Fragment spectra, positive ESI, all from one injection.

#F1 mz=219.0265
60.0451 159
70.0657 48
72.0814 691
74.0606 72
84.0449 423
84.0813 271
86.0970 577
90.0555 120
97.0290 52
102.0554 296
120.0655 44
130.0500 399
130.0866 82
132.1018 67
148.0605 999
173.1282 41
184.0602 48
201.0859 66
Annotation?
By mass alone: 130.0500 C5H8NO3+, 102.0554 C4H8NO2+, 97.0290 C5H5O2+, 90.0555 C3H8NO2+, 84.0449 C4H6NO+, 74.0606 C3H8NO+, 60.0451 C2H6NO+. Observed at 0.3 min.

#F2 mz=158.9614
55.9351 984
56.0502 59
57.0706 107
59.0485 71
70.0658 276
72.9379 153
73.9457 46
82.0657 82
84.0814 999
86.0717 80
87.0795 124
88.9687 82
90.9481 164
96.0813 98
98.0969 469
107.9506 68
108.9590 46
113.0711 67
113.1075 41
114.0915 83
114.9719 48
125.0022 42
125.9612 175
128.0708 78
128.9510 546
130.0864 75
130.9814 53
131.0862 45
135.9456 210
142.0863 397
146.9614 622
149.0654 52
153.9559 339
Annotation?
Likely iron adduct ion: FeC3H5NO3+. Observed at 0.2 min.

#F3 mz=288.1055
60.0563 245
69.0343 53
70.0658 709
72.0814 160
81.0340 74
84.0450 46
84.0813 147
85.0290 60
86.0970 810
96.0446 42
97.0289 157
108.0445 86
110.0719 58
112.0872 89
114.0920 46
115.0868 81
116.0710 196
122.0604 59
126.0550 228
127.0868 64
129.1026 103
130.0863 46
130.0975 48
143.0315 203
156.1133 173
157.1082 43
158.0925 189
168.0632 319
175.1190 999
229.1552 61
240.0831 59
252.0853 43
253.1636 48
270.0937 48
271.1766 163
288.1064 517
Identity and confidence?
Ion formula probably C10H19NNaO7+. Observed at 0.3 min.
Peak assignments: 288.1064 C10H19NNaO7+ (precursor); 168.0632 C6H11NNaO3+ (C4H8O4 lost); 143.0315 C4H8NaO4+ (C6H11NO3 lost); 130.0863 C6H12NO2+ (C4H7NaO5 lost); 126.0550 C6H8NO2+ (C4H11NaO5 lost); 122.0604 C7H8NO+ (C3H11NaO6 lost); 116.0710 C5H10NO2+ (C5H9NaO5 lost); 114.0920 C6H12NO+ (C4H7NaO6 lost); 108.0445 C6H6NO+ (C4H13NaO6 lost); 97.0289 C5H5O2+ (C5H14NNaO5 lost); 96.0446 C5H6NO+ (C5H13NaO6 lost); 86.0970 C5H12N+; 85.0290 C4H5O2+; 84.0813 C5H10N+; 84.0450 C4H6NO+; 81.0340 C5H5O+; 72.0814 C4H10N+; 70.0658 C4H8N+; 69.0343 C4H5O+

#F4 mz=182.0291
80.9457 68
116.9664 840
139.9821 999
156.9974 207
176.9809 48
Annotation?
Reads as inorganic or metal-containing ion. Observed at 0.1 min.

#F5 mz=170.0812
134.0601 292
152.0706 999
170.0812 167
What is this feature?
[M+H]+ of C8H11NO3; probably pyridoxine, Cc1ncc(CO)c(CO)c1O or a near isomer. Observed at 0.3 min.
Peak assignments: 170.0812 C8H12NO3+ (precursor); 152.0706 C8H10NO2+ (H2O lost); 134.0601 C8H8NO+ (2 H2O lost)
Possible structures for C8H11NO3 [M+H]+ (probability): pyridoxine, Cc1ncc(CO)c(CO)c1O, p=46%; none of these, p=54%

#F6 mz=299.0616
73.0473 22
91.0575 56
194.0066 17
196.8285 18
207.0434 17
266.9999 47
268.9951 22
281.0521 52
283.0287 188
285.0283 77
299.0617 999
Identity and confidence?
Reads as metal adduct ion. Observed at 0.1 min.

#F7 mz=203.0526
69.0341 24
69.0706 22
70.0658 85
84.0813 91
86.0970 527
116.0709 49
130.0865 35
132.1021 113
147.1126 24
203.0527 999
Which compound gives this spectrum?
Not annotated. Observed at 0.3 min.

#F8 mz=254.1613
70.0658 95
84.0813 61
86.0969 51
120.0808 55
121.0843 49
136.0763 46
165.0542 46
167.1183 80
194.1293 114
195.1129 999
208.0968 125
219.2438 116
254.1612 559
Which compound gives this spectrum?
[M+H]+ of C11H19N5O2; a weak lead is Verpacamide A, NC(N)=NCCCC1NC(=O)C2CCCN2C1=O or something close to it. Likely class: Carboxylic acids and derivatives. Observed at 0.4 min.
Peak assignments: 254.1612 C11H20N5O2+ (precursor); 208.0968 C9H12N4O2+•; 195.1129 C10H15N2O2+ (CH5N3 lost); 194.1293 C10H16N3O+ (CH4N2O lost); 167.1183 C9H15N2O+ (C2H5N3O lost); 136.0763 C8H10NO+ (C3H10N4O lost); 120.0808 C8H10N+ (C3H10N4O2 lost); 86.0969 C5H12N+ (C6H8N4O2 lost); 84.0813 C5H10N+ (C6H10N4O2 lost); 70.0658 C4H8N+ (C7H12N4O2 lost)
Possible structures for C11H19N5O2 [M+H]+ (probability): Verpacamide A, NC(N)=NCCCC1NC(=O)C2CCCN2C1=O, p=54%; none of these, p=46%

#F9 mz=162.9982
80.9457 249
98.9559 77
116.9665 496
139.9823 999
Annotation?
Reads as inorganic or metal-containing ion. Observed at 0.2 min.

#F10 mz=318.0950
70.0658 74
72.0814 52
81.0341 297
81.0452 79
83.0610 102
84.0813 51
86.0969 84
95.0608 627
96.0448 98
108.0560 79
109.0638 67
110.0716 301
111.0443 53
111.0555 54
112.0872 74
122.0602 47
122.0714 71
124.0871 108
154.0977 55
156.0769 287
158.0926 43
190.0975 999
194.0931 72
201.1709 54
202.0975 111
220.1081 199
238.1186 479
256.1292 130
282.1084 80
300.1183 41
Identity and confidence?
By mass alone: 156.0769 C6H10N3O2+, 154.0977 C7H12N3O+, 124.0871 C6H10N3+, 122.0714 C6H8N3+, 112.0872 C5H10N3+, 111.0555 C5H7N2O+, 111.0443 C6H7O2+, 110.0716 C5H8N3+, 108.0560 C5H6N3+, 96.0448 C5H6NO+, 95.0608 C5H7N2+, 86.0969 C5H12N+, 84.0813 C5H10N+, 83.0610 C4H7N2+, 81.0452 C4H5N2+, 81.0341 C5H5O+, 72.0814 C4H10N+, 70.0658 C4H8N+. Observed at 0.3 min.

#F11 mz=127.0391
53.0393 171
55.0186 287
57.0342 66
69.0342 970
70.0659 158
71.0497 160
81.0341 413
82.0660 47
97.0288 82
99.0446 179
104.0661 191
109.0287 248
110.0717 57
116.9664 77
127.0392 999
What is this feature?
Mass differences fit H2O to 109.0287, CO to 99.0446, CH2O2 to 81.0341, C2H2O3 to 53.0393. By mass alone: 109.0287 C6H5O2+, 99.0446 C5H7O2+, 97.0288 C5H5O2+, 81.0341 C5H5O+, 71.0497 C4H7O+, 69.0342 C4H5O+, 57.0342 C3H5O+. Observed at 0.2 min.

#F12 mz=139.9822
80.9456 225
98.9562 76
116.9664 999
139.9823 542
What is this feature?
Reads as inorganic or metal-containing ion. Observed at 0.1 min.

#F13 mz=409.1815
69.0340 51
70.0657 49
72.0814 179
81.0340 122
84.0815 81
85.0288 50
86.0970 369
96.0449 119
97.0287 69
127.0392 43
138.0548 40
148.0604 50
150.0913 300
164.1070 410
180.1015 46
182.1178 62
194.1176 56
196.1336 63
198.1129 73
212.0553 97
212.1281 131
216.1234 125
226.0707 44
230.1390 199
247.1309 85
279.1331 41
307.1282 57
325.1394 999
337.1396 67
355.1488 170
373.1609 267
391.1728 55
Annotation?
Ion C16H29N2O10+, likely [M+H]+ of C16H28N2O10; structure open. Likely class: Carboxylic acids and derivatives. Observed at 0.3 min.
Peak assignments: 391.1728 C16H27N2O9+ (H2O lost); 373.1609 C16H25N2O8+ (2 H2O lost); 337.1396 C16H21N2O6+ (H8O4 lost); 325.1394 C15H21N2O6+ (CH8O4 lost); 230.1390 C11H20NO4+ (C5H9NO6 lost); 216.1234 C10H18NO4+ (C6H11NO6 lost); 212.1281 C11H18NO3+ (C5H11NO7 lost); 212.0553 C9H10NO5+ (C7H19NO5 lost); 198.1129 C10H16NO3+; 196.1336 C11H18NO2+; 194.1176 C11H16NO2+; 182.1178 C10H16NO2+; 180.1015 C10H14NO2+; 164.1070 C10H14NO+; 150.0913 C9H12NO+; 148.0604 C5H10NO4+; 138.0548 C7H8NO2+; 127.0392 C6H7O3+; 97.0287 C5H5O2+; 96.0449 C5H6NO+; 86.0970 C5H12N+; 85.0288 C4H5O2+; 84.0815 C5H10N+; 81.0340 C5H5O+; 72.0814 C4H10N+; 70.0657 C4H8N+; 69.0340 C4H5O+
Possible structures for C16H28N2O10 [M+H]+ (probability): N-(1-deoxyfructos-1-yl)-isoleucyl-aspartate, CCC(C)C(NCC1(O)OCC(O)C(O)C1O)C(=O)NC(CC(=O)O)C(=O)O, p=35%; N-(1-deoxyfructos-1-yl)-valyl-glutamate, CC(C)C(NCC1(O)OCC(O)C(O)C1O)C(=O)NC(CCC(=O)O)C(=O)O, p=5%; CC(C)CC(NCC(=O)C(O)C(O)C(O)CO)C(=O)NC(CC(=O)O)C(=O)O (in silico), p=4%; none of these, p=56%

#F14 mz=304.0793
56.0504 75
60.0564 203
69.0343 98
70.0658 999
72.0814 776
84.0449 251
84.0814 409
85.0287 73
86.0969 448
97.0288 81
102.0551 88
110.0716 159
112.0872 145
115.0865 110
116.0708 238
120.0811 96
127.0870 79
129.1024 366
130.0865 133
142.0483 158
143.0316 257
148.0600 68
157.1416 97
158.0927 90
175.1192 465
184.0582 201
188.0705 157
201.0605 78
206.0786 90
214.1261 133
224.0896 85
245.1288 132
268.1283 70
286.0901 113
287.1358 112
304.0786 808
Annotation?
By mass alone: 158.0927 C6H12N3O2+, 130.0865 C6H12NO2+, 129.1024 C6H13N2O+, 127.0870 C6H11N2O+, 120.0811 C8H10N+, 116.0708 C5H10NO2+, 115.0865 C5H11N2O+, 112.0872 C5H10N3+, 110.0716 C5H8N3+, 102.0551 C4H8NO2+, 97.0288 C5H5O2+, 86.0969 C5H12N+, 85.0287 C4H5O2+, 84.0814 C5H10N+, 84.0449 C4H6NO+, 72.0814 C4H10N+, 70.0658 C4H8N+. Observed at 0.3 min.

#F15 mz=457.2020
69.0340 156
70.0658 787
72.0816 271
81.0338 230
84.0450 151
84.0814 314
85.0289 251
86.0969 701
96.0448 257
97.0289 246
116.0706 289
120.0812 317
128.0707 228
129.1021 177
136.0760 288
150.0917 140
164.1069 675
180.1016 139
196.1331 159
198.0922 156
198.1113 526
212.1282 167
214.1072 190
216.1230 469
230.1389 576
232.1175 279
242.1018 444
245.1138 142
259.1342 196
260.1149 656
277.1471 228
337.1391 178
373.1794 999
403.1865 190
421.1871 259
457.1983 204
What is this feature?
By mass alone: 150.0917 C9H12NO+, 136.0760 C8H10NO+, 129.1021 C6H13N2O+, 128.0707 C6H10NO2+, 120.0812 C8H10N+, 116.0706 C5H10NO2+, 97.0289 C5H5O2+, 96.0448 C5H6NO+, 86.0969 C5H12N+, 85.0289 C4H5O2+, 84.0814 C5H10N+, 84.0450 C4H6NO+, 81.0338 C5H5O+, 70.0658 C4H8N+, 69.0340 C4H5O+. Observed at 0.3 min.

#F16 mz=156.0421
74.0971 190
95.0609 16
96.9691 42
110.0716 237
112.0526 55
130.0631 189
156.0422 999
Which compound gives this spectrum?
Ion formula probably C8H7NNaO+. Another ion of the same compound would help confirm this. Observed at 0.3 min.

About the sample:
Organisms in the study include: Botrytis cinerea, Bacillus subtilis
Instrument: Q Exactive HF
Study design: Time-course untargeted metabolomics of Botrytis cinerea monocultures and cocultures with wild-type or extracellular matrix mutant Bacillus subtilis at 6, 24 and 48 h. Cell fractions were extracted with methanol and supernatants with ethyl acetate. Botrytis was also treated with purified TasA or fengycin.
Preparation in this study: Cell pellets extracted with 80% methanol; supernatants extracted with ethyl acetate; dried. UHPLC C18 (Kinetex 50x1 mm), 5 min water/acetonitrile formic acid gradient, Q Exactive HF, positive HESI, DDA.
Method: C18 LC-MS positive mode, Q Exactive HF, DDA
Dataset: Botrytis-Bacillus - Interaction
Keywords: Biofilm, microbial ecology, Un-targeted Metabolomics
